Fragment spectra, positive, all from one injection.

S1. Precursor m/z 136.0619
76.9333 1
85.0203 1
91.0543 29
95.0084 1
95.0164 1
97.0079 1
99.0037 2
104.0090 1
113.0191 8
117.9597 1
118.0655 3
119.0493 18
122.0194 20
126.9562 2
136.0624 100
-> The ion is C5H6N5+. RT = 0.9 min

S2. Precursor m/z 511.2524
70.0655 60 C4H8N+
86.0606 10 C4H8NO+
87.0647 3
90.0821 3
127.0867 100 C6H11N2O+
143.0821 3
155.0815 41 C7H11N2O2+
171.0773 8 C7H11N2O3+
187.1078 33 C8H15N2O3+
221.1434 3
252.1364 3
254.8193 3
268.1315 6
325.1527 9
357.1773 16 C15H25N4O6+ loss of C7H10N2O2
511.2541 9 C22H35N6O8+ precursor
-> [M+H]+ of C22H34N6O8; a weak lead is CC(NC(=O)C1CCCN1C(=O)CNC(=O)C1CC(O)CN1C(=O)C1CCCN1C(=O)CN)C(=O)O or something close to it. Likely class: Polypeptides. RT = 1.0 min.
Ranked candidates for C22H34N6O8 [M+H]+: CC(NC(=O)C1CCCN1C(=O)CNC(=O)C1CC(O)CN1C(=O)C1CCCN1C(=O)CN)C(=O)O 0.65; not listed 0.35

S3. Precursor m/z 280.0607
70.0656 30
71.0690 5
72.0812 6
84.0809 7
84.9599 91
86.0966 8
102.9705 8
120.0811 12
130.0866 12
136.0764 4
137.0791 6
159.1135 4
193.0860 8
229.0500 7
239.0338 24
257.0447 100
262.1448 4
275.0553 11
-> By mass alone: 130.0866 C6H12NO2+, 86.0966 C5H12N+, 84.0809 C5H10N+, 72.0812 C4H10N+, 70.0656 C4H8N+. Commonly read as 70.0656 (proline immonium), though other structures fit. No formula scored well. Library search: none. RT = 1.1 min

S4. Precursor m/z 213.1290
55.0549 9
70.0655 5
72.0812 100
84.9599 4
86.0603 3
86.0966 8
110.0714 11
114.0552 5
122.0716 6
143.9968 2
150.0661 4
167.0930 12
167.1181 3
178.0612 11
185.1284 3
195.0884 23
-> No formula scored well. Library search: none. RT = 1.1 min

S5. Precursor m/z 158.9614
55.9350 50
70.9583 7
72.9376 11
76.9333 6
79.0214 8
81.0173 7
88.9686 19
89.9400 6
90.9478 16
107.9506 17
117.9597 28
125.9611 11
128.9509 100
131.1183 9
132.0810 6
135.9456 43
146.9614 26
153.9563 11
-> Likely inorganic or metal-containing ion. RT = 1.1 min

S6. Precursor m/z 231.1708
55.0548 3
72.0812 60 C4H10N+ loss of C7H13NO3
86.0966 100 C5H12N+ loss of C6H11NO3
118.0863 3
132.1021 4 C6H14NO2+ loss of C5H9NO
185.1651 4 C10H21N2O+ loss of CH2O2
231.1708 11 C11H23N2O3+ precursor
-> [M+H]+ of C11H22N2O3; a weak lead is ValylIsoleucine, CCC(C)C(NC(=O)C(N)C(C)C)C(=O)O or something close to it. Likely class: Carboxylic acids and derivatives. RT = 1.2 min

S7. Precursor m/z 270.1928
60.0562 3
70.0655 9 C4H8N+
72.0812 3
86.0967 5 C5H12N+ loss of C7H12N4O2
98.0602 5 C5H8NO+ loss of C7H16N4O
110.0713 5 C5H8N3+ loss of C7H16N2O2
111.0747 2
112.0872 2
115.0865 2
157.1088 4 C6H13N4O+ loss of C6H11NO
182.1651 2
183.1493 20 C10H19N2O+ loss of C2H5N3O
210.1610 2
211.1443 70 C11H19N2O2+ loss of CH5N3
225.1707 2
242.1979 5 C11H24N5O+ loss of CO
253.1661 17 C12H21N4O2+ loss of NH3
270.1928 100 C12H24N5O2+ precursor
-> [M+H]+ of C12H23N5O2; a weak lead is cyclo(L-Leu-Arg), CC(C)CC1NC(=O)C(CCCNC(=N)N)NC1=O or something close to it. Likely class: Carboxylic acids and derivatives. RT = 1.2 min.
Ranked candidates for C12H23N5O2 [M+H]+: cyclo(L-Leu-Arg), CC(C)CC1NC(=O)C(CCCNC(=N)N)NC1=O 0.44; CCC(C)C1NC(=O)C(CCCNC(=N)N)NC1=O (in silico) 0.07; not listed 0.49

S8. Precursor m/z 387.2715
70.0656 46 C4H8N+
72.0812 24 C4H10N+
84.0812 6 C5H10N+
86.0965 17 C5H12N+
115.0869 6 C5H11N2O+
118.0864 6 C5H12NO2+
142.0980 6 C6H12N3O+
158.0927 5 C6H12N3O2+
173.0921 4 C7H13N2O3+
175.1194 17 C6H15N4O2+
203.1031 16 C8H15N2O4+ loss of C9H20N4
239.1508 29 C11H19N4O2+ loss of C6H16N2O2
256.1791 7
257.1621 7
271.1772 15 C12H23N4O3+ loss of C5H12N2O
274.1874 81 C11H24N5O3+ loss of C6H11NO
288.2034 11 C12H26N5O3+ loss of C5H9NO
387.2725 100 C17H35N6O4+ precursor
-> Ion C17H35N6O4+, likely [M+H]+ of C17H34N6O4; structure open. Likely class: Polypeptides. RT = 1.3 min.
Ranked candidates for C17H34N6O4 [M+H]+: Val-Arg-Ile, CCC(C)C(NC(=O)C(CCCN=C(N)N)NC(=O)C(N)C(C)C)C(=O)O 0.11; Val-Arg-Leu, CC(C)CC(NC(=O)C(CCCN=C(N)N)NC(=O)C(N)C(C)C)C(=O)O 0.06; not listed 0.83

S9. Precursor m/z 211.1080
70.0655 32 C4H8N+ loss of C6H7NO3
72.0811 9 C4H10N+ loss of C6H5NO3
84.0447 4 C4H6NO+ loss of C6H9NO2
85.0398 4 C3H5N2O+ loss of C7H10O2
86.0602 5 C4H8NO+ loss of C6H7NO2
86.0966 13 C5H12N+ loss of C5H3NO3
96.0808 2 C6H10N+ loss of C4H5NO3
98.0601 4 C5H8NO+ loss of C5H7NO2
113.0348 3 C4H5N2O2+ loss of C6H10O
113.1076 4 C6H13N2+ loss of C4H2O3
114.0550 5 C5H8NO2+ loss of C5H7NO
128.9510 9
141.1024 20 C7H13N2O+ loss of C3H2O2
169.0972 7 C8H13N2O2+ loss of C2H2O
170.1012 4
183.1131 8 C9H15N2O2+ loss of CO
183.1498 4
211.1081 100 C10H15N2O3+ precursor
-> [M+H]+ of C10H14N2O3; a weak lead is Cyclic-Pro-hyp, O=C1C2CC(O)CN2C(=O)C2CCCN12 or something close to it. Likely class: Carboxylic acids and derivatives. RT = 1.3 min.
Ranked candidates for C10H14N2O3 [M+H]+: Cyclic-Pro-hyp, O=C1C2CC(O)CN2C(=O)C2CCCN12 0.68; not listed 0.32

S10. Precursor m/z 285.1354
70.0655 5 C4H8N+
82.0530 2
83.0606 3 C4H7N2+
84.0809 2 C5H10N+
86.0966 2 C5H12N+ loss of C10H5N3O2
110.0714 46 C5H8N3+ loss of C10H9NO2
120.0809 10 C8H10N+ loss of C7H7N3O2
138.0666 2
166.0614 11 C7H8N3O2+ loss of C8H9N
212.0978 1
212.1185 19 C13H14N3+ loss of C2H3NO2
224.1187 1
240.1134 2 C14H14N3O+ loss of CH3NO
257.1402 12 C14H17N4O+ loss of CO
268.1084 8 C15H14N3O2+ loss of NH3
285.1350 100 C15H17N4O2+ precursor
-> [M+H]+ of C15H16N4O2; probably CYCLO(-HIS-PHE), O=C1NC(Cc2cnc[nH]2)C(=O)NC1Cc1ccccc1 or a near isomer. Likely class: Carboxylic acids and derivatives. RT = 1.3 min.
Ranked candidates: CYCLO(-HIS-PHE), O=C1NC(Cc2cnc[nH]2)C(=O)NC1Cc1ccccc1 as [M+H]+ 0.71; Phe-his, NC(Cc1ccccc1)C(=O)NC(Cc1cnc[nH]1)C(=O)O as [M+H-H2O]+ 0.09; not listed 0.20

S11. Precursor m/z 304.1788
70.0656 11 C4H8N+
72.0812 8 C4H10N+
74.0604 7 C3H8NO+
86.0966 17 C5H12N+
98.0602 7 C5H8NO+
100.0758 9 C5H10NO+
120.0812 4 C8H10N+ loss of C7H12N4O2
127.0867 6 C6H11N2O+ loss of C9H11N3O
132.1019 8 C6H14NO2+ loss of C9H8N4
145.0975 21 C6H13N2O2+ loss of C9H9N3
173.0924 20
187.1079 4
217.1340 19 C13H17N2O+ loss of C2H5N3O
233.1506 4
244.1443 6 C14H18N3O+ loss of CH4N2O
245.1289 83 C14H17N2O2+ loss of CH5N3
287.1509 14 C15H19N4O2+ loss of NH3
304.1773 100 C15H22N5O2+ precursor
-> Ion formula probably C15H22N5O2+. RT = 1.3 min.
Ranked candidates for C15H21N5O2 [M+H]+: N=C(N)NCCCC1NC(=O)C(Cc2ccccc2)NC1=O 0.17; not listed 0.83

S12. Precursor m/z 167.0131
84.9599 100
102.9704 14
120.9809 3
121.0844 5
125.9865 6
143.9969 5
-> Likely inorganic or metal-containing ion. RT = 1.3 min

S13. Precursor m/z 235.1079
60.0449 4 C2H6NO+ loss of C10H9NO2
72.0448 2
86.0966 4
87.0556 4
91.0542 3
107.0493 70 C7H7O+ loss of C5H8N2O2
120.0808 19 C8H10N+ loss of C4H5NO3
129.0661 32 C5H9N2O2+ loss of C7H6O
136.0759 100 C8H10NO+ loss of C4H5NO2
147.0442 4
162.0918 10 C10H12NO+ loss of C2H3NO2
164.0712 2
189.1030 2
190.0858 3
193.9298 7
207.1132 27 C11H15N2O2+ loss of CO
235.1075 40 C12H15N2O3+ precursor
-> [M+H]+ of C12H14N2O3; a weak lead is cyclo(L-Tyr-Ala), CC1NC(=O)C(Cc2ccc(O)cc2)NC1=O or something close to it. Likely class: Carboxylic acids and derivatives. RT = 1.5 min.
Ranked candidates for C12H14N2O3 [M+H]+: cyclo(L-Tyr-Ala), CC1NC(=O)C(Cc2ccc(O)cc2)NC1=O 0.68; CC(O)C1=NC(Cc2ccc(O)cc2)C(=O)N1 (in silico) 0.03; not listed 0.29

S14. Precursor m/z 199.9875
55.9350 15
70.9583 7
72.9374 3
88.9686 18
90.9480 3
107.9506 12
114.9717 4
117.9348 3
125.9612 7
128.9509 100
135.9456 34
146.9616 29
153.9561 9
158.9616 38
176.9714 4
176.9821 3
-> Likely inorganic or metal-containing ion. RT = 1.5 min

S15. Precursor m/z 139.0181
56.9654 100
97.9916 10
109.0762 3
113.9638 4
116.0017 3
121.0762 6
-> Reads as calcium adduct ion (CaC4H7N2O+). This scan alone may not settle the call. RT = 1.5 min

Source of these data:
Source: Slackia equolifaciens
Acquired on: Q Exactive
Method: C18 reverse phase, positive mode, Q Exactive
Time: 120 h
Extract: methanol-water (4:1)
Setting: anaerobic culture
Medium: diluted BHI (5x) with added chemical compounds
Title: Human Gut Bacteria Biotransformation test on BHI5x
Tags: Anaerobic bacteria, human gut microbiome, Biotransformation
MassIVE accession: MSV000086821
